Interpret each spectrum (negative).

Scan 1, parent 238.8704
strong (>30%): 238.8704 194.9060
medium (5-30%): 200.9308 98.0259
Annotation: Likely inorganic or metal-containing ion. This scan alone may not settle the call. The spectrum may be mixed. Retention time: 231 s. Energy setting: 30.

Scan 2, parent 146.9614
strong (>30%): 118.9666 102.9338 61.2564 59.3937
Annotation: Likely inorganic or metal-containing ion. This scan alone may not settle the call. Retention time: 231 s. Energy setting: 30.

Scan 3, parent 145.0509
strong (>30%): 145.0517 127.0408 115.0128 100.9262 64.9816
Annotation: Mass differences fit H2O to 127.0408. The ion is C6H9O4-. Much of the strong signal is not assigned to this ion. Retention time: 231 s. Energy setting: 30.

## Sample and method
Instrument: Thermo Orbitrap Exploris 120
Preparation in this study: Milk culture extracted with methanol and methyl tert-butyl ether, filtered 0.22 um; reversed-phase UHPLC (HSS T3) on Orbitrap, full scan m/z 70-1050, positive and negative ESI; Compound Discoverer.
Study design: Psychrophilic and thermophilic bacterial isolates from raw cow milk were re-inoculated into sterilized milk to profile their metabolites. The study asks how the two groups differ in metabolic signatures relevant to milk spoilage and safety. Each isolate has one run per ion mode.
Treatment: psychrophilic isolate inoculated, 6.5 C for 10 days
Method: negative ion mode
Group: psychrophile
Material: sterilized milk culture
Strain: isolate D73
Title: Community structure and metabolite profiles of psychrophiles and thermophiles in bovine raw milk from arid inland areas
